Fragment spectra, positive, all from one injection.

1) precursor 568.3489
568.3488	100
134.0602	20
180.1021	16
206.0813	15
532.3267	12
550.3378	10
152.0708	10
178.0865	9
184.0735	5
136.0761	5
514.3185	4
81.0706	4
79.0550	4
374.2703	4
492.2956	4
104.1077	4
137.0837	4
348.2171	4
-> Tentative composition C30H50NO9+. Confidence 0.59. Energy setting: 27.5.
Assigned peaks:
568.3488 precursor
550.3378 C30H48NO8+
532.3267 C30H46NO7+
514.3185 C30H44NO6+
492.2956 C27H42NO7+
374.2703 C23H36NO3+
348.2171 C20H30NO4+
206.0813 C11H12NO3+
184.0735 C9H12O4+•
180.1021 C10H14NO2+
178.0865 C10H12NO2+
152.0708 C8H10NO2+
137.0837 C8H11NO+•
136.0761 C8H10NO+
134.0602 C8H8NO+
104.1077 C5H14NO+
81.0706 C6H9+
79.0550 C6H7+

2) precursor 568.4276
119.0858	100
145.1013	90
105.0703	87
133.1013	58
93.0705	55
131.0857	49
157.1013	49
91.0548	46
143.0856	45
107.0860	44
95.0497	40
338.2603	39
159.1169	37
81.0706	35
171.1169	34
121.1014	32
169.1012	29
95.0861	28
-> Fragments with one fitting formula: 171.1169 C13H15+, 169.1012 C13H13+, 159.1169 C12H15+, 157.1013 C12H13+, 145.1013 C11H13+, 143.0856 C11H11+, 133.1013 C10H13+, 131.0857 C10H11+, 121.1014 C9H13+, 119.0858 C9H11+, 107.0860 C8H11+, 105.0703 C8H9+, 95.0861 C7H11+, 95.0497 C6H7O+, 93.0705 C7H9+, 91.0548 C7H7+. Often a marker: 91.0548 (benzyl or tropylium); isomers are possible. Formula: undetermined. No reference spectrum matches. Energy setting: 27.5.

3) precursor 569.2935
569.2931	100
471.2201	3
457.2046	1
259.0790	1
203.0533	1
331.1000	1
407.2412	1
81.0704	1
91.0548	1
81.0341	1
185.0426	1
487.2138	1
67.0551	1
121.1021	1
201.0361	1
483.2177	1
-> Ion C27H46NaO11+, likely [M+Na]+ of C27H46O11; structure open. Confidence 0.86. Energy setting: 27.5.
Assigned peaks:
569.2931 precursor
471.2201 C21H36NaO10+
457.2046 C20H34NaO10+
407.2412 C21H36NaO6+
331.1000 C12H20NaO9+
259.0790 C9H16NaO7+
203.0533 C6H12NaO6+
185.0426 C6H10NaO5+
121.1021 C9H13+
91.0548 C7H7+
81.0704 C6H9+
81.0341 C5H5O+
67.0551 C5H7+

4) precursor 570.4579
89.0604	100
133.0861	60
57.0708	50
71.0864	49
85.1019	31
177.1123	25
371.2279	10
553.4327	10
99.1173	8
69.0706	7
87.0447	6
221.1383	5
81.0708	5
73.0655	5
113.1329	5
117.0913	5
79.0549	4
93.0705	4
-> [M+NH4]+ of C29H60O9; a weak lead is CCCCCCCCCCCCCOCCOCCOCCOCCOCCOCCOCCOCCO or something close to it. Class: Organooxygen compounds. Confidence 0.52. Energy setting: 27.5.
Ranked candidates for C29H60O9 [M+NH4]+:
CCCCCCCCCCCCCOCCOCCOCCOCCOCCOCCOCCOCCO (0.41)
CC(C)CCCCCCCCCCOCCOCCOCCOCCOCCOCCOCCOCCO (0.10)
not listed (0.49)
Assigned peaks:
553.4327 C29H61O9+
371.2279 C16H35O9+
221.1383 C10H21O5+
177.1123 C8H17O4+
133.0861 C6H13O3+
117.0913 C6H13O2+
113.1329 C8H17+
99.1173 C7H15+
93.0705 C7H9+
89.0604 C4H9O2+
87.0447 C4H7O2+
85.1019 C6H13+
81.0708 C6H9+
79.0549 C6H7+
73.0655 C4H9O+
71.0864 C5H11+
69.0706 C5H9+
57.0708 C4H9+

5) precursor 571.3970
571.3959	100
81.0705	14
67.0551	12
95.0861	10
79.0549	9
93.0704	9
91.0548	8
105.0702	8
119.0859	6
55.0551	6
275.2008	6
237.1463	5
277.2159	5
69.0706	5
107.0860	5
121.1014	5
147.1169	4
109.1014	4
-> Fragments with one fitting formula: 147.1169 C11H15+, 121.1014 C9H13+, 119.0859 C9H11+, 109.1014 C8H13+, 107.0860 C8H11+, 105.0702 C8H9+, 95.0861 C7H11+, 93.0704 C7H9+, 91.0548 C7H7+, 81.0705 C6H9+. Often a marker: 91.0548 (benzyl or tropylium); isomers are possible. Formula: undetermined. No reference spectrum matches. Energy setting: 27.5.

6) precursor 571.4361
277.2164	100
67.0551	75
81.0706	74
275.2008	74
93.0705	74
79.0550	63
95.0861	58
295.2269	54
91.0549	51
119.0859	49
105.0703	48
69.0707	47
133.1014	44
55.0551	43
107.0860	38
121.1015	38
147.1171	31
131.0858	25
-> Tentative composition C36H59O5+. Confidence 0.77. Energy setting: 27.5.
Assigned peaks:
295.2269 C18H31O3+
277.2164 C18H29O2+
275.2008 C18H27O2+
147.1171 C11H15+
133.1014 C10H13+
131.0858 C10H11+
121.1015 C9H13+
119.0859 C9H11+
107.0860 C8H11+
105.0703 C8H9+
95.0861 C7H11+
93.0705 C7H9+
91.0549 C7H7+
81.0706 C6H9+
79.0550 C6H7+
69.0707 C5H9+
67.0551 C5H7+
55.0551 C4H7+

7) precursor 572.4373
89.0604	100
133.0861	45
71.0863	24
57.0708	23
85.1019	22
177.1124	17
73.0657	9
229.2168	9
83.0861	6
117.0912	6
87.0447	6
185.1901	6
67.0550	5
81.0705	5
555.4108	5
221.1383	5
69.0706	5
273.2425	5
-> [M+NH4]+ of C28H58O10; a weak lead is CCCCCCCCCCOCCOCCOCCOCCOCCOCCOCCOCCOCCO or something close to it. Class: Organooxygen compounds. Confidence 0.52. Energy setting: 27.5.
Ranked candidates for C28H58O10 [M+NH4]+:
CCCCCCCCCCOCCOCCOCCOCCOCCOCCOCCOCCOCCO (0.52)
CC(C)CCCCCCCOCCOCCOCCOCCOCCOCCOCCOCCOCCO (0.04)
not listed (0.44)
Assigned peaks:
555.4108 C28H59O10+
273.2425 C16H33O3+
229.2168 C14H29O2+
221.1383 C10H21O5+
185.1901 C12H25O+
177.1124 C8H17O4+
133.0861 C6H13O3+
117.0912 C6H13O2+
89.0604 C4H9O2+
87.0447 C4H7O2+
85.1019 C6H13+
83.0861 C6H11+
81.0705 C6H9+
73.0657 C4H9O+
71.0863 C5H11+
69.0706 C5H9+
67.0550 C5H7+
57.0708 C4H9+

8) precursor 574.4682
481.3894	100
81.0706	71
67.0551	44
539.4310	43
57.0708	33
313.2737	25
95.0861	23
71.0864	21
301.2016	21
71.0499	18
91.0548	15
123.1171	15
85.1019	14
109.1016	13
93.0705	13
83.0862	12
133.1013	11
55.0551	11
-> Tentative composition C32H64NO7+. Energy setting: 27.5.
Assigned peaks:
539.4310 C32H59O6+
481.3894 C29H53O5+
313.2737 C19H37O3+
301.2016 C16H29O5+
133.1013 C10H13+
123.1171 C9H15+
109.1016 C8H13+
95.0861 C7H11+
93.0705 C7H9+
91.0548 C7H7+
85.1019 C6H13+
83.0862 C6H11+
81.0706 C6H9+
71.0864 C5H11+
71.0499 C4H7O+
67.0551 C5H7+
57.0708 C4H9+
55.0551 C4H7+

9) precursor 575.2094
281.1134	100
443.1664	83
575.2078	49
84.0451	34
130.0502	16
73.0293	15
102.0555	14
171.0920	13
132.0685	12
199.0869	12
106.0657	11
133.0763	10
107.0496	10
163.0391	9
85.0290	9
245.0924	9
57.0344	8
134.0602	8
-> Neutral losses: C5H8O4 to 443.1664. Fragments with one fitting formula: 171.0920 C11H11N2+, 133.0763 C8H9N2+, 130.0502 C5H8NO3+, 107.0496 C7H7O+, 106.0657 C7H8N+, 102.0555 C4H8NO2+, 85.0290 C4H5O2+. Formula: undetermined. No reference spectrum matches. Energy setting: 27.5.

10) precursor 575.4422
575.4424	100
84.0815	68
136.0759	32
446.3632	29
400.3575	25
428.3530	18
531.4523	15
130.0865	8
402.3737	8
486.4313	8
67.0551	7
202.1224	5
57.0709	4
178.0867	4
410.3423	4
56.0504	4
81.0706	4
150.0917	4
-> Tentative composition C34H59N2O5+. Confidence 0.59. Energy setting: 27.5.
Assigned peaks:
575.4424 precursor
531.4523 C33H59N2O3+
486.4313 C32H56NO2+
446.3632 C28H48NO3+
428.3530 C28H46NO2+
410.3423 C28H44NO+
402.3737 C27H48NO+
400.3575 C27H46NO+
202.1224 C13H16NO+
178.0867 C10H12NO2+
150.0917 C9H12NO+
136.0759 C8H10NO+
130.0865 C6H12NO2+
84.0815 C5H10N+
81.0706 C6H9+
67.0551 C5H7+
57.0709 C4H9+
56.0504 C3H6N+

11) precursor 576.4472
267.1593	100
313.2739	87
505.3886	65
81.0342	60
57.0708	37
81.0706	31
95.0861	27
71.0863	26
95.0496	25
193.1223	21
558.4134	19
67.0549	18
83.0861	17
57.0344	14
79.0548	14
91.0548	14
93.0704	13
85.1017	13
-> Tentative composition C31H62NO8+. Energy setting: 27.5.
Assigned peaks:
505.3886 C31H53O5+
313.2739 C19H37O3+
267.1593 C15H23O4+
193.1223 C12H17O2+
95.0861 C7H11+
95.0496 C6H7O+
93.0704 C7H9+
91.0548 C7H7+
85.1017 C6H13+
83.0861 C6H11+
81.0706 C6H9+
81.0342 C5H5O+
79.0548 C6H7+
71.0863 C5H11+
67.0549 C5H7+
57.0708 C4H9+
57.0344 C3H5O+

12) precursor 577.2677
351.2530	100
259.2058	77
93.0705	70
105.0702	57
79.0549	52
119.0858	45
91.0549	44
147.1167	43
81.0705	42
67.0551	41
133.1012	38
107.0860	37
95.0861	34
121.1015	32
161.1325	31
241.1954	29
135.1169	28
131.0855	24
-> A weak lead: SQMG 18:4, C27H44O11S, [M+H]+. Confidence 0.78. Energy setting: 27.5.
Assigned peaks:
351.2530 C21H35O4+
259.2058 C18H27O+
241.1954 C18H25+
161.1325 C12H17+
147.1167 C11H15+
135.1169 C10H15+
133.1012 C10H13+
131.0855 C10H11+
121.1015 C9H13+
119.0858 C9H11+
107.0860 C8H11+
105.0702 C8H9+
95.0861 C7H11+
93.0705 C7H9+
91.0549 C7H7+
81.0705 C6H9+
79.0549 C6H7+
67.0551 C5H7+

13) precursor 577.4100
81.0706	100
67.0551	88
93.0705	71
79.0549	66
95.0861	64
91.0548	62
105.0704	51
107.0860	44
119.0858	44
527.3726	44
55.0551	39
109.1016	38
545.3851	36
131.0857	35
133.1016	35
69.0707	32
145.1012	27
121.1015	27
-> Ion C34H57O7+, likely [M+H]+ of C34H56O7; structure open. Confidence 0.76. Energy setting: 27.5.
Assigned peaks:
545.3851 C33H53O6+
527.3726 C33H51O5+
145.1012 C11H13+
133.1016 C10H13+
131.0857 C10H11+
121.1015 C9H13+
119.0858 C9H11+
109.1016 C8H13+
107.0860 C8H11+
105.0704 C8H9+
95.0861 C7H11+
93.0705 C7H9+
91.0548 C7H7+
81.0706 C6H9+
79.0549 C6H7+
69.0707 C5H9+
67.0551 C5H7+
55.0551 C4H7+

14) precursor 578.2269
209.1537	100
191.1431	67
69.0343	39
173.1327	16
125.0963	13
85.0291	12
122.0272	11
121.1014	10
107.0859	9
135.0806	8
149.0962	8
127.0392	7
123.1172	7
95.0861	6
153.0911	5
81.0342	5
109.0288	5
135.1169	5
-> Fragments with one fitting formula: 173.1327 C13H17+, 149.0962 C10H13O+, 135.0806 C9H11O+, 127.0392 C6H7O3+, 125.0963 C8H13O+, 123.1172 C9H15+, 121.1014 C9H13+, 107.0859 C8H11+, 95.0861 C7H11+. Formula: undetermined. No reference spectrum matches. Energy setting: 27.5.

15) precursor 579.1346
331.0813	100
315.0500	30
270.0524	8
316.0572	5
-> Likely tricin 7-(6-malonylglucoside), COc1cc(-c2cc(=O)c3c(O)cc(OC4OC(COC(=O)CC(=O)O)C(O)C(O)C4O)cc3o2)cc(OC)c1O or a close isomer (C26H26O15, [M+H]+). Class: Flavonoids. Confidence 0.80. Energy setting: 27.5.
Ranked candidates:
COc1cc(-c2[o+]c3cc(O)cc(O)c3cc2OC2OC(COC(=O)CC(=O)O)C(O)C(O)C2O)cc(OC)c1O as [M]+ (0.19)
tricin 7-(6-malonylglucoside), COc1cc(-c2cc(=O)c3c(O)cc(OC4OC(COC(=O)CC(=O)O)C(O)C(O)C4O)cc3o2)cc(OC)c1O as [M+H]+ (0.10)
not listed (0.71)
Assigned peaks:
331.0813 C17H15O7+
315.0500 C16H11O7+

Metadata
Source given for the study: Phyllostachys edulis
Instrument: Q Exactive
Title: Reference metabolome of Phyllostachys edulis, several tissues, redundant spectra removed
